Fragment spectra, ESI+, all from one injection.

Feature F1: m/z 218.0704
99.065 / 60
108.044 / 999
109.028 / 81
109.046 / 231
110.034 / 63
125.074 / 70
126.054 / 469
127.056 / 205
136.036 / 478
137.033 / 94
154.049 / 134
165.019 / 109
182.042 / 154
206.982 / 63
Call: No annotation. It comes off at 2.4 min.

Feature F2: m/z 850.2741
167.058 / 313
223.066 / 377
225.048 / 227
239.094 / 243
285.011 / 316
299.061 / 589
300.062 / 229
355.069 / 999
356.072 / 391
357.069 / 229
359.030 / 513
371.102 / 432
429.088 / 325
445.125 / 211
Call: Likely siloxane background ion. (p = 0.95). It comes off at 13.5 min.

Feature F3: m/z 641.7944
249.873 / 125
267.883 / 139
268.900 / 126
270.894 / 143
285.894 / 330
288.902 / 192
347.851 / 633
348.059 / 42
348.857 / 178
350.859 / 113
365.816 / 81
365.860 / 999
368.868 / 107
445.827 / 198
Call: Likely inorganic or metal-containing ion. (p = 0.80). It comes off at 5.6 min.

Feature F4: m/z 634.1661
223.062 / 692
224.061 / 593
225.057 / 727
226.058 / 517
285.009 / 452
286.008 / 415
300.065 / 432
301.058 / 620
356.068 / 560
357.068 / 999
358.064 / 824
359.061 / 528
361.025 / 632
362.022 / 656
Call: Candidate ion formulas, none certain: C25H32NO18+ (score 0.22, explains 100%). It comes off at 12.5 min.

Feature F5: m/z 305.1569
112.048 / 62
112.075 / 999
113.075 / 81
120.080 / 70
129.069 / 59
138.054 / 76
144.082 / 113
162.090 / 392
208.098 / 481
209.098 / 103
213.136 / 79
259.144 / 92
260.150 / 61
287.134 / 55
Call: No annotation. It comes off at 9.0 min.

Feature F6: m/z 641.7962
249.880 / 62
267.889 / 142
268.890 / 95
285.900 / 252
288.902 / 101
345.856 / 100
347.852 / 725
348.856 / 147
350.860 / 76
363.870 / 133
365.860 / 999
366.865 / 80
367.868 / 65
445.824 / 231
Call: Likely inorganic or metal-containing ion. (p = 0.80). It comes off at 5.1 min.

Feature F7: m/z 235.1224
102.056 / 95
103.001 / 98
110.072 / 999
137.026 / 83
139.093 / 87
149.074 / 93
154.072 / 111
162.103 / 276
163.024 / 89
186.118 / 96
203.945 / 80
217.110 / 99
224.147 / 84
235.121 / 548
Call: Low-mass fragments fit 102.056 C4H8NO2+. It comes off at 2.4 min.

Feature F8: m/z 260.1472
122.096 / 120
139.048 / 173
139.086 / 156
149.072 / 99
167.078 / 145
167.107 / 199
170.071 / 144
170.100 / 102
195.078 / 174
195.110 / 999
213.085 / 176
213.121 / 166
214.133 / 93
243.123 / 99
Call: Candidate ion formulas, none certain: C12H22NO5+ (score 0.19, explains 43%); C16H22NS+ (score 0.14, explains 31%). It comes off at 4.9 min.

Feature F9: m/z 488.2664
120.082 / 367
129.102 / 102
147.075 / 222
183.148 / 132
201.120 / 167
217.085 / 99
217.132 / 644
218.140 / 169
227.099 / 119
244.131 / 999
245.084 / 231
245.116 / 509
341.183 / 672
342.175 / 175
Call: Best ion formula, uncertain: C21H38N5O8+. This spectrum alone may not be enough to confirm it. (p = 0.55). It comes off at 8.5 min.
Peak formulas, by exact mass: 120.082 = C8H10N+; 129.102 = C6H13N2O+; 183.148 = C10H19N2O+; 217.085 = C13H13O3+; 227.099 = C5H15N4O6+; 342.175 = C14H24N5O5+ loss of C7H14O3

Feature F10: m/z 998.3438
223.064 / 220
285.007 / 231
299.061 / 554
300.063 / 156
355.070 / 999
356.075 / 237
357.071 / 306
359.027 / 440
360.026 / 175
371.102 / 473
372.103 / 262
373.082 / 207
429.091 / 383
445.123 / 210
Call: Likely siloxane background ion. (p = 0.95). It comes off at 13.2 min.

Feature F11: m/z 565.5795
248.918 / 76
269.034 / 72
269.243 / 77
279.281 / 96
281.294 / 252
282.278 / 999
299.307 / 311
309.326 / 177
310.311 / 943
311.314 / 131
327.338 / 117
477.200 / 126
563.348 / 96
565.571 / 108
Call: Candidate ion formulas, none certain: C35H73N4O+ (score 0.12, explains 65%). It comes off at 12.4 min.

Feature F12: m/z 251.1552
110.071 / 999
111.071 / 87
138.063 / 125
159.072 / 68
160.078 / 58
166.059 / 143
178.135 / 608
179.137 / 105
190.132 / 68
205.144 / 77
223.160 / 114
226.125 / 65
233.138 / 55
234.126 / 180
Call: Losses from the precursor: NH3 to 234.126, CO to 223.160. It comes off at 5.8 min.

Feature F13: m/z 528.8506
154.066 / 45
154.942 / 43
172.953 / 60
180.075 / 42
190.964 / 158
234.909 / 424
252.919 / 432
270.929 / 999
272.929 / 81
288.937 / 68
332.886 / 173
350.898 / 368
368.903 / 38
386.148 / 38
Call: Likely inorganic or metal-containing ion. (p = 0.80). It comes off at 5.5 min.

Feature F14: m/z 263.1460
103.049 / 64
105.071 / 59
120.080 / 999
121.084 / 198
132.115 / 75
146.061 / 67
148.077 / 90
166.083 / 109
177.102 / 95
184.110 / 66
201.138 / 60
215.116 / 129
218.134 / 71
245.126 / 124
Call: Low-mass fragments fit 103.049 C3H7N2O2+. It comes off at 8.6 min.

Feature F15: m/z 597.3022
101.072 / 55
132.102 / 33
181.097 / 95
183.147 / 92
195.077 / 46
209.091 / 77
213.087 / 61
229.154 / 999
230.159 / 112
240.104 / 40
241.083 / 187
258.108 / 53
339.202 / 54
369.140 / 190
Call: Low-mass fragments fit 101.072 C4H9N2O+. Candidate ion formulas, none certain: C29H45N2O11+ (score 0.08, explains 94%). It comes off at 9.0 min.

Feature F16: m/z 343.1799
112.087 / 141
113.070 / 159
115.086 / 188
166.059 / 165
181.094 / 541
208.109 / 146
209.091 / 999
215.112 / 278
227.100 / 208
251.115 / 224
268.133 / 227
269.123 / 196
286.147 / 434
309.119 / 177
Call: Low-mass fragments fit 115.086 C5H11N2O+. It comes off at 2.4 min.

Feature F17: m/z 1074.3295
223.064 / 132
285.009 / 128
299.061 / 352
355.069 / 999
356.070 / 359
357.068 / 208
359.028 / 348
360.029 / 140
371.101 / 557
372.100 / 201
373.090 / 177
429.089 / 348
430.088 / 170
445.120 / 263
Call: Likely siloxane background ion. (p = 0.95). It comes off at 12.6 min.

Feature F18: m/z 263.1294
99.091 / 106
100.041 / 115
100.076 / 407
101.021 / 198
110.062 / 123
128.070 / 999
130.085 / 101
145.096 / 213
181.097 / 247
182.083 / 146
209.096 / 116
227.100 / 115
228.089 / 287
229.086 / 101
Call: Losses from the precursor: 3 H2O to 209.096. Low-mass fragments fit 100.041 C4H6NO2+, 99.091 C5H11N2+. It comes off at 1.6 min.

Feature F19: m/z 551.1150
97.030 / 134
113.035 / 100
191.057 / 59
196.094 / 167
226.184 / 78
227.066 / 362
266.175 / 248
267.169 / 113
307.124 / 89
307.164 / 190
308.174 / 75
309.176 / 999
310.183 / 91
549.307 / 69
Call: Candidate ion formulas, none certain: C15H29N4O14P2+ (score 0.17, explains 93%). It comes off at 9.9 min.

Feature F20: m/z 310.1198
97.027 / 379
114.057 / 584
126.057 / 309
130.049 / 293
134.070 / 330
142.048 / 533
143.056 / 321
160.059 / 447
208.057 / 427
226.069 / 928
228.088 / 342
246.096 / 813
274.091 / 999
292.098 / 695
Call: Low-mass fragments fit 114.057 C5H8NO2+. It comes off at 1.9 min.

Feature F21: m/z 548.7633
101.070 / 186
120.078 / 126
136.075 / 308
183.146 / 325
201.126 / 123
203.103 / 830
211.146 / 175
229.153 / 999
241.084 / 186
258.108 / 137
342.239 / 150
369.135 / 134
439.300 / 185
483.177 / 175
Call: Low-mass fragments fit 101.070 C4H9N2O+. It comes off at 8.9 min.

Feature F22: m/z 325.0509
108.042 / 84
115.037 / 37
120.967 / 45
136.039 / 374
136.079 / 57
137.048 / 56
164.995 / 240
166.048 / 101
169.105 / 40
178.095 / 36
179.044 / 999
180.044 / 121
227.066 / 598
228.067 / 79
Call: Candidate ion formulas, none certain: C13H14ClN4O2S+ (score 0.11, explains 91%). It comes off at 9.5 min.

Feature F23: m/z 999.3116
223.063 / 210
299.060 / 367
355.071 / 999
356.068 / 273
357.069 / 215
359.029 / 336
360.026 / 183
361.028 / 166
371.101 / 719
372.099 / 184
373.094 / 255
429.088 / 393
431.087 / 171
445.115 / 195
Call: Likely siloxane background ion. (p = 0.95). It comes off at 13.5 min.

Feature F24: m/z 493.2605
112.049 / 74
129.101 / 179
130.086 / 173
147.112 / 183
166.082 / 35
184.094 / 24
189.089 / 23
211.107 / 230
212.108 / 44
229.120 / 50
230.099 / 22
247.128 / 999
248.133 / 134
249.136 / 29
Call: Low-mass fragments fit 147.112 C6H15N2O2+, 112.049 C4H6N3O+. It comes off at 1.8 min.

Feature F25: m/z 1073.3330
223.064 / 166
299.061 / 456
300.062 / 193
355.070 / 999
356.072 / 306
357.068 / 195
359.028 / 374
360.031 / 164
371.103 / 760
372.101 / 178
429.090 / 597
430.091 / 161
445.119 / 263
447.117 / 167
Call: Likely siloxane background ion. (p = 0.95). It comes off at 12.4 min.

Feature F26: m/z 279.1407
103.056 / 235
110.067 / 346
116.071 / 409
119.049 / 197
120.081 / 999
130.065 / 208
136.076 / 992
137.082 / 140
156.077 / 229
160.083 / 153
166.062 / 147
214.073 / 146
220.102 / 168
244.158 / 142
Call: Low-mass fragments fit 116.071 C5H10NO2+. It comes off at 8.3 min.

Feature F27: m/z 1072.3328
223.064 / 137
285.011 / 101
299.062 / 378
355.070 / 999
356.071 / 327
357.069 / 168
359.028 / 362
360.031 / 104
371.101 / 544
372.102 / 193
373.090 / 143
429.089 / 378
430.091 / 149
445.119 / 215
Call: Likely siloxane background ion. (p = 0.95). It comes off at 12.5 min.

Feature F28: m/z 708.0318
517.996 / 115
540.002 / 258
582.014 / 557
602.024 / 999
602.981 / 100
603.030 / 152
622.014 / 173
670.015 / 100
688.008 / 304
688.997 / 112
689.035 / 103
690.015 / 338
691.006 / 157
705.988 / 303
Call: Losses from the precursor: NH3 to 691.006. Candidate ion formulas, none certain: C27H18NO22+ (score 0.11, explains 76%). It comes off at 1.1 min.

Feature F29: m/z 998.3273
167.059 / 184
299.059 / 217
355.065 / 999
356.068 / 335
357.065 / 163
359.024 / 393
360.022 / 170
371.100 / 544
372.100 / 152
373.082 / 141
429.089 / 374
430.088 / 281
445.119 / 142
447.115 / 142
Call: Likely siloxane background ion. (p = 0.95). It comes off at 13.2 min.

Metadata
Source given for the study: Colostethus panamansis
MS platform: maXis
Study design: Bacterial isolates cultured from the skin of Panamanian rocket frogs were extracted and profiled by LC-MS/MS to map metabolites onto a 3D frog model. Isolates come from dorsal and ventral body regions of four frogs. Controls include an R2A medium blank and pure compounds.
Sample: medium: R2A broth; extract: ethyl acetate; setting: ventral skin
Title: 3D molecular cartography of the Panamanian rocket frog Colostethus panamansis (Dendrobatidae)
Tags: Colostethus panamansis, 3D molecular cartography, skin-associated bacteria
